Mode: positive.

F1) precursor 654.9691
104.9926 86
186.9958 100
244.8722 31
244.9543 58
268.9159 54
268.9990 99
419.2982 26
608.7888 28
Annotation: Likely salt cluster ion: C14H21O14ClNa9+. Eluted at 23 s. Collision energy 30.

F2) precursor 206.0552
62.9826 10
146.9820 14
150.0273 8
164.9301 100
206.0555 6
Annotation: Best ion formula, uncertain: C5H14NNaO4P+. Much of the strong signal is not assigned to this ion. Eluted at 24 s. Collision energy 30.

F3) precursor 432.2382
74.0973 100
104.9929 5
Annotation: Small ions: 74.0973 C4H12N+. Candidate ion formulas, none certain: C24H34NO6+, score 0.78. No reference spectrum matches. Eluted at 24 s. Collision energy 30.

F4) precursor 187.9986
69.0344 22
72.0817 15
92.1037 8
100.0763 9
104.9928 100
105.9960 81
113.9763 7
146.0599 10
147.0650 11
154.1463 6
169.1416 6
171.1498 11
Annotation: Formula: undetermined. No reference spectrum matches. Eluted at 24 s. Collision energy 30.

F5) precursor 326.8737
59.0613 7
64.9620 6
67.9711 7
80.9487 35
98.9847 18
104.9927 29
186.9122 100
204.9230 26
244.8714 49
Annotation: Reads as inorganic or metal-containing ion. Eluted at 24 s. Collision energy 30.

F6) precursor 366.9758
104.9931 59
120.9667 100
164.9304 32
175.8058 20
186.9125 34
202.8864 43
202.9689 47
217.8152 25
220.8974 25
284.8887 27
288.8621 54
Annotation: Reads as inorganic or metal-containing ion. This scan alone may not settle the call. Eluted at 25 s. Collision energy 30.

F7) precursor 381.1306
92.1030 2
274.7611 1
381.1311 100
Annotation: Best ion formula, uncertain: C20H22NaO6+. Another ion of the same compound would help confirm this. Eluted at 26 s. Collision energy 30.

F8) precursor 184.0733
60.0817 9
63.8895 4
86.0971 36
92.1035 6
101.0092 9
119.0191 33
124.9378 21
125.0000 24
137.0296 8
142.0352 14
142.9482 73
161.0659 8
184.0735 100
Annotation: Composition C5H15NO4P+; not identified further. Eluted at 26 s. Collision energy 30.

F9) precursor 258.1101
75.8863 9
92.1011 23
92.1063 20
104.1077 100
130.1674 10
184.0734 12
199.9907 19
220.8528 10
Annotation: Best ion formula, uncertain: C8H21NO6P+. Likely class: Glycerophospholipids. Eluted at 26 s. Collision energy 30.
Peaks: 104.1077 = C5H14NO+ | 184.0734 = C5H15NO4P+ loss of C3H6O2

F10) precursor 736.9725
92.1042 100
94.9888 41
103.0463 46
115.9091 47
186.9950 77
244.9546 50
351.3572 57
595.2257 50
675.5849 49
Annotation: Likely salt cluster ion: C16H24O16ClNa10+. This scan alone may not settle the call. Eluted at 26 s. Collision energy 30.

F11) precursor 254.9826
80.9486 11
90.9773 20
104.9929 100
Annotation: Likely salt cluster ion: C5H7O6Na4+. Eluted at 26 s. Collision energy 30.

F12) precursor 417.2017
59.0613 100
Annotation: Best ion formula, uncertain: C22H29N2O6+. Another ion of the same compound would help confirm this. Eluted at 27 s. Collision energy 30.
Peaks: 59.0613 = C2H7N2+

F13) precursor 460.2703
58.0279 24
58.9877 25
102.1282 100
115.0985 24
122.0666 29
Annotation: Small ions: 115.0985 C4H11N4+, 102.1282 C6H16N+. Formula: undetermined. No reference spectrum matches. Eluted at 27 s. Collision energy 30.

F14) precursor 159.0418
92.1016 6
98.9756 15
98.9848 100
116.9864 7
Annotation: Candidate ion formulas, none certain: C8H8NaO2+, score 0.09. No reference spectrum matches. The spectrum may be mixed. Eluted at 30 s. Collision energy 30.

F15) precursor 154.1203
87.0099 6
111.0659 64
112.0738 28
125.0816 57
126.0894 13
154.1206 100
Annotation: Best ion formula, uncertain: C7H17NNaO+. Eluted at 31 s. Collision energy 30.
Candidates for C7H17NO [M+Na]+, with the chance of each: N,N-diethylpropan-2-amine oxide, CC[N+]([O-])(CC)C(C)C, p=27% | N,N-diethylpropan-1-amine oxide, CCC[N+]([O-])(CC)CC (in silico), p=7% | other, p=66%
Peaks: 112.0738 = C4H11NNaO+ loss of C3H6 | 126.0894 = C5H13NNaO+ loss of C2H4 | 154.1206 = C7H17NNaO+ precursor

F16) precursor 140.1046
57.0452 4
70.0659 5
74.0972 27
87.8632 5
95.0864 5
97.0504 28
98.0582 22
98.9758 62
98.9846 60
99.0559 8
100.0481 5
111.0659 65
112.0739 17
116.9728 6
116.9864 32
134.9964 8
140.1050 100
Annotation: Losses from the precursor: C2H4 to 112.0739, C3H6 to 98.0582. Small ions: 74.0972 C4H12N+, 70.0659 C4H8N+. Formula: undetermined. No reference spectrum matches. Eluted at 31 s. Collision energy 30.

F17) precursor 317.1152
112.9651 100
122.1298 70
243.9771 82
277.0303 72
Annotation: Composition C16H22KO4+; not identified further. Another ion of the same compound would help confirm this. Much of the strong signal is not assigned to this ion. Eluted at 31 s. Collision energy 30.

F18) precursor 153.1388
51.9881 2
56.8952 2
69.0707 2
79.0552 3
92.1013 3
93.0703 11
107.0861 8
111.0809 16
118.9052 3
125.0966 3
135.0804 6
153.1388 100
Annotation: Best ion formula, uncertain: C9H17N2+. This scan alone may not settle the call. The spectrum may be mixed. Eluted at 35 s. Collision energy 30.

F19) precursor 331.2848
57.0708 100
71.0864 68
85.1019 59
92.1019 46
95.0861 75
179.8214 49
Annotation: A weak lead: MG 16:0, C19H38O4, [M+H]+. Eluted at 38 s. Collision energy 30.
Peaks: 57.0708 = C4H9+ | 71.0864 = C5H11+ | 85.1019 = C6H13+ | 95.0861 = C7H11+

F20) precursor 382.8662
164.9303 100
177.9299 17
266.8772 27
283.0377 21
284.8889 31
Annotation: Reads as inorganic or metal-containing ion. Eluted at 38 s. Collision energy 30.

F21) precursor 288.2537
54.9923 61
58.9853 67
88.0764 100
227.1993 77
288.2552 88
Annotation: [M+H]+ of C16H33NO3; a weak lead is Lauryl diethanolamide, CCCCCCCCCCCC(=O)N(CCO)CCO or something close to it. Eluted at 41 s. Collision energy 30.

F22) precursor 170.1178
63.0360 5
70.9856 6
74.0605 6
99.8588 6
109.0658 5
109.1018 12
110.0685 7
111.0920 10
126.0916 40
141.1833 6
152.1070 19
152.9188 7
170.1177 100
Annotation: Composition C9H16NO2+; not identified further. This scan alone may not settle the call. Eluted at 42 s. Collision energy 30.
Peaks: 74.0605 = C3H8NO+ loss of C6H8O | 109.0658 = C7H9O+ loss of C2H7NO | 109.1018 = C8H13+ loss of CH3NO2 | 126.0916 = C7H12NO+ loss of C2H4O | 152.1070 = C9H14NO+ loss of H2O | 170.1177 = C9H16NO2+ precursor

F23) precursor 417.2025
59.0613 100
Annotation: Best ion formula, uncertain: C22H29N2O6+. Another ion of the same compound would help confirm this. Eluted at 45 s. Collision energy 30.
Peaks: 59.0613 = C2H7N2+

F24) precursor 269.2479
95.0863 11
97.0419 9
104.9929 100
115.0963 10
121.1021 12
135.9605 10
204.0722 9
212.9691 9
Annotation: Best ion formula, uncertain: C17H33O2+. Much of the strong signal is not assigned to this ion. The spectrum may be mixed. Eluted at 46 s. Collision energy 30.

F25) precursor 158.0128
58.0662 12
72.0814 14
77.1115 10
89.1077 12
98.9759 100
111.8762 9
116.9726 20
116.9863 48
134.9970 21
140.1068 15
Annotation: Reads as inorganic or metal-containing ion. The spectrum may be mixed. Eluted at 47 s. Collision energy 30.

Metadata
Source: Homo sapiens
Instrument: Thermo Q Exactive Orbitrap
Method: positive ion mode, C18 reversed phase
Material: melanoma cells
Extract: methanol
Strain: A375
Run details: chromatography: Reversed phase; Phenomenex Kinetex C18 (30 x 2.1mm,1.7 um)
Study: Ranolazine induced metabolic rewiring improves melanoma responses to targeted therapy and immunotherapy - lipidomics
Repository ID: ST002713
